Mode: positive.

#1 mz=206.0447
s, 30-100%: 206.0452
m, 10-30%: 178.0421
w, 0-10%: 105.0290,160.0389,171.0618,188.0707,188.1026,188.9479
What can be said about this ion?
Likely formula C10H7NO4 ([M+H]+, ion C10H8NO4+). It comes off at 1.7 min.

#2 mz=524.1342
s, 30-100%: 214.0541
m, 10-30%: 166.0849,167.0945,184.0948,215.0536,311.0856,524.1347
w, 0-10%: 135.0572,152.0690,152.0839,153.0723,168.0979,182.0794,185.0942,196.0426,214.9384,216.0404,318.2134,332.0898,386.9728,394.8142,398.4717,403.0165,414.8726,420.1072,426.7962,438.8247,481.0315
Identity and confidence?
Candidate ion formulas, none certain: C22H26N3O10S+, score 0.11. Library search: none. It comes off at 1.9 min.

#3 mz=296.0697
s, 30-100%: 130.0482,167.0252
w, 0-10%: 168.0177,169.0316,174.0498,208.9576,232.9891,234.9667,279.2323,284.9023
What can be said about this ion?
Neutral losses: C5H7NO3 to 167.0252. Candidate ion formulas, none certain: C12H14N3O4S+, score 0.81. Top candidate: [M+H]+ of C12H13N3O4S. If C12H14N3O4S+: main product ions: 174.0498 C5H8N3O4+, 167.0252 C7H7N2OS+, 130.0482 C5H8NO3+. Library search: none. It comes off at 1.3 min.

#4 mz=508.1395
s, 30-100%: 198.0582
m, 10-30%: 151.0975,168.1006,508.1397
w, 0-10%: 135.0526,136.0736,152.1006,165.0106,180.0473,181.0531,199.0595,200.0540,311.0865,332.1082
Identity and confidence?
Best ion formula, uncertain: C22H26N3O9S+. It comes off at 2.1 min.
Chance of each structure for C22H25N3O9S [M+H]+: 14% COc1c(C)cnc(CS(=O)c2nc3ccc(OC4OC(C(=O)O)C(O)C(O)C4O)cc3[nH]2)c1C (in silico) | 86% not listed
Peak assignments: 508.1397: precursor | 168.1006: C9H14NO2+ | 136.0736: C8H10NO+

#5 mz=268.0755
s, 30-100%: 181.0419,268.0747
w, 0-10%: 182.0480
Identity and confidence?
[M+H]+ of C11H13N3O3S, probably COc1ccc2nc(SCC(N)C(=O)O)[nH]c2c1. It comes off at 1.5 min.
Chance of each structure for C11H13N3O3S [M+H]+: 71% COc1ccc2nc(SCC(N)C(=O)O)[nH]c2c1 | 29% not listed
Peak assignments: 268.0747: precursor | 181.0419: C8H9N2OS+ (piece *Sc1nc2ccc(OC)cc2[nH]1)

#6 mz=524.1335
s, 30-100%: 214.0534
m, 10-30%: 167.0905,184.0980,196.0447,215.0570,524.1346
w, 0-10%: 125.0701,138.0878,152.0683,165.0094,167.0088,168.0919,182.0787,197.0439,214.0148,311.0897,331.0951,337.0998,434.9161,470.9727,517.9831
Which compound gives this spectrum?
Candidate ion formulas, none certain: C22H26N3O10S+, score 0.10. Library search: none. It comes off at 1.9 min.

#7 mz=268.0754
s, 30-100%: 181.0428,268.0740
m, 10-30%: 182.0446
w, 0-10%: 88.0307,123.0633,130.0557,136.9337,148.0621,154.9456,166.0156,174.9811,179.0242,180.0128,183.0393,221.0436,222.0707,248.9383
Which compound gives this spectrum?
Tentatively COc1ccc2nc(SCC(N)C(=O)O)[nH]c2c1 (C11H13N3O3S, [M+H]+). It comes off at 1.5 min.
Chance of each structure for C11H13N3O3S [M+H]+: 70% COc1ccc2nc(SCC(N)C(=O)O)[nH]c2c1 | 30% not listed
Peak assignments: 268.0740: precursor | 181.0428: C8H9N2OS+ (loss of C3H5NO2)

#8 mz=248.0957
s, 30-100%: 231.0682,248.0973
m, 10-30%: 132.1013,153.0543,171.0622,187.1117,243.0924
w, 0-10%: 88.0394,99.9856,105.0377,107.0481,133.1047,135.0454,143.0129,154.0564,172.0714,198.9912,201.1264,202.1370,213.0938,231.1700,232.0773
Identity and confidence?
Neutral losses: NH3 to 231.0682. Candidate ion formulas, none certain: C10H18NO4S+, score 0.78. Top candidate: [M+H]+ of C10H17NO4S. If C10H18NO4S+: main product ions: 231.0682 C10H15O4S+, 171.0622 C8H11O4+, 153.0543 C8H9O3+, 135.0454 C5H11O2S+, 132.1013 C6H14NO2+, 107.0481 C7H7O+, 105.0377 C4H9OS+, 99.9856 C3H2NOS+, 88.0394 C3H6NO2+. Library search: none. It comes off at 1.3 min.

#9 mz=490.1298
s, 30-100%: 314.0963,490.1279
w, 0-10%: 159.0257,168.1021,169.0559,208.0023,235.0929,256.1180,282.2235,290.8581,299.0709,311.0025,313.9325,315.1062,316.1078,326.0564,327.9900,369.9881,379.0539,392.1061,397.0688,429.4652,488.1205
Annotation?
Neutral losses: C6H8O6 to 314.0963. Candidate ion formulas, none certain: C27H24NO6S+, score 0.11. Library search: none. It comes off at 2.1 min.

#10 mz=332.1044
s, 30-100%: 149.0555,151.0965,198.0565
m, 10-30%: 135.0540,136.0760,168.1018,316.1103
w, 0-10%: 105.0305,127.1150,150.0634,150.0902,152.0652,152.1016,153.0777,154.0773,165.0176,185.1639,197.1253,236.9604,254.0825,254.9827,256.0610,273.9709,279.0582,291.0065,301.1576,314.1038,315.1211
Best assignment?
[M+H]+ of C16H17N3O3S, probably COc1c(C)cnc(CS(=O)c2nc3ccc(O)cc3[nH]2)c1C. Likely class: Benzimidazoles. It comes off at 2.1 min.
Chance of each structure for C16H17N3O3S [M+H]+: 70% COc1c(C)cnc(CS(=O)c2nc3ccc(O)cc3[nH]2)c1C | 30% not listed
Peak assignments: 279.0582: C16H11N2OS+ (loss of 2 H2O + NH3) | 254.0825: C12H16NO3S+ (loss of C4H2N2) | 198.0565: C9H12NO2S+ (piece *S(=O)Cc1ncc(C)c(OC)c1C) | 168.1018: C9H14NO2+ (loss of C7H4N2OS) | 150.0902: C9H12NO+ (piece *Cc1ncc(C)c(OC)c1C) | 150.0634: C7H8N3O+ (loss of C9H10O2S) | 136.0760: C8H10NO+ (piece *c1ncc(C)c(OC)c1C) | 135.0540: C7H7N2O+ (piece *c1nc2ccc(O)cc2[nH]1)

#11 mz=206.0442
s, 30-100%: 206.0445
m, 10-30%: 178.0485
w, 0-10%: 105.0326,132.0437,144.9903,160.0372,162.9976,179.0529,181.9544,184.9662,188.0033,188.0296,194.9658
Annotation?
Likely formula C10H7NO4 ([M+H]+, ion C10H8NO4+). This scan alone may not settle the call. It comes off at 1.7 min.
Chance of each structure for C10H7NO4 [M+H]+: 15% xanthurenic acid, O=C(O)c1cc(O)c2cccc(O)c2n1 | 5% 6-hydroxykynurenic acid, O=C(O)c1cc(=O)c2cc(O)ccc2[nH]1 | 80% not listed
Peak assignments: 206.0445: precursor | 178.0485: C9H8NO3+ (loss of CO) | 160.0372: C9H6NO2+ (loss of CH2O2) | 132.0437: C8H6NO+ (loss of C2H2O3) | 105.0326: C7H5O+ (loss of C3H3NO3)

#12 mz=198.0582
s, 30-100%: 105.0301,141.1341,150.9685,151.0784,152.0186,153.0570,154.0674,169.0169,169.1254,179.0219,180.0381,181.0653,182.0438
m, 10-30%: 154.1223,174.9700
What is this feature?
Best ion formula, uncertain: C9H12NO2S+. This scan alone may not settle the call. It comes off at 2.1 min.

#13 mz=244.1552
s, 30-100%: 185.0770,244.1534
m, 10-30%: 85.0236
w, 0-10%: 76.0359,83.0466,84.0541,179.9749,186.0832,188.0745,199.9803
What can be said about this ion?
Best ion formula, uncertain: C12H22NO4+. This scan alone may not settle the call. It comes off at 2.0 min.

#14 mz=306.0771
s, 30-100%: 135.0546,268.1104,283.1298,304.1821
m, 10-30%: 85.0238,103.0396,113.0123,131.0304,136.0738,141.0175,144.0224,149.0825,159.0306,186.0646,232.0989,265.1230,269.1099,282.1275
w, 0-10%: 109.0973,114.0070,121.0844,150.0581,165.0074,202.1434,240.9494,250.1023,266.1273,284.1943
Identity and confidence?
Neutral losses: C6H10O5 to 144.0224. Small ions: 121.0844 C5H13O3+. No formula scored well. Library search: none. It comes off at 1.8 min.

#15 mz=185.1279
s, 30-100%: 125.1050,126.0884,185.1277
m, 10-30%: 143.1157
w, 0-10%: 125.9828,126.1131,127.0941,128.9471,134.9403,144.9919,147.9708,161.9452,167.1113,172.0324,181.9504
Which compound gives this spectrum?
The ion is C9H17N2O2+. This scan alone may not settle the call. It comes off at 1.2 min.

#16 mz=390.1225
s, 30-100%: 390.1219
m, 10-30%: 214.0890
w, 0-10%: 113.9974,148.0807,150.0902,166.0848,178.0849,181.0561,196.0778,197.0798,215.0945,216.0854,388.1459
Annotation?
Best ion formula, uncertain: C16H24NO8S+. This scan alone may not settle the call. It comes off at 2.0 min.
Chance of each structure for C16H24NO8S [M]+: 12% COc1cc(C=CC(=O)OCC[N+](C)(C)C)cc(OC)c1OS(=O)(=O)O (in silico) | 88% not listed
Peak assignments: 390.1219: precursor | 216.0854: C9H14NO5+ (loss of C7H10O3S) | 214.0890: C10H16NO2S+ (loss of C6H8O6) | 196.0778: C10H14NOS+ (loss of C6H10O7) | 166.0848: C9H12NO2+ | 150.0902: C9H12NO+

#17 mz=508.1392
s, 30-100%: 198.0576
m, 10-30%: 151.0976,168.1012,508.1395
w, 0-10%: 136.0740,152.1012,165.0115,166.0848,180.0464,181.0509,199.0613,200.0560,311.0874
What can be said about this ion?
Best ion formula, uncertain: C22H26N3O9S+. It comes off at 2.1 min.
Chance of each structure for C22H25N3O9S [M+H]+: 14% COc1c(C)cnc(CS(=O)c2nc3ccc(OC4OC(C(=O)O)C(O)C(O)C4O)cc3[nH]2)c1C (in silico) | 86% not listed
Peak assignments: 508.1395: precursor | 180.0464: C9H10NOS+ | 168.1012: C9H14NO2+ | 136.0740: C8H10NO+

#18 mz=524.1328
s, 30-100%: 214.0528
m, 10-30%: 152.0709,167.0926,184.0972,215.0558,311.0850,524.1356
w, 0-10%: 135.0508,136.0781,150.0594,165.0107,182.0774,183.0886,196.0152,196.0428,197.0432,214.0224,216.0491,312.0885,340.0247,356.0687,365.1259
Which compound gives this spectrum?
Candidate ion formulas, none certain: C30H22NO8+, score 0.30; C22H26N3O10S+, score 0.13. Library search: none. It comes off at 1.9 min.

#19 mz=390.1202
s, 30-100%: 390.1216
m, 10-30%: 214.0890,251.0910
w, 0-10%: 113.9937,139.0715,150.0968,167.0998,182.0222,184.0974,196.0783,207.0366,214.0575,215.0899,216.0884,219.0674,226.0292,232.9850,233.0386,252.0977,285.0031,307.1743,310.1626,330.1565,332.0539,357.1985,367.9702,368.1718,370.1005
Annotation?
Likely formula C16H24NO8S ([M]+, ion C16H24NO8S+). Likely class: Cinnamic acids and derivatives. This scan alone may not settle the call. It comes off at 2.0 min.
Chance of each structure for C16H24NO8S [M]+: 12% COc1cc(C=CC(=O)OCC[N+](C)(C)C)cc(OC)c1OS(=O)(=O)O (in silico) | 88% not listed
Peak assignments: 390.1216: precursor | 310.1626: C16H24NO5+ (loss of SO3) | 226.0292: C13H8NOS+ (loss of C3H16O7) | 219.0674: C9H15O4S+ (loss of C7H9NO4) | 214.0890: C10H16NO2S+ (loss of C6H8O6) | 184.0974: C9H14NO3+

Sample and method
Organism: Homo sapiens
Mass spectrometer: maXis
Study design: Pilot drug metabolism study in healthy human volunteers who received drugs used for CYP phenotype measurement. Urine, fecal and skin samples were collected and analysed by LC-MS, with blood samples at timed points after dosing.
Material: urine
Clinical group: healthy
Dataset: DrugMetabolism
Tags: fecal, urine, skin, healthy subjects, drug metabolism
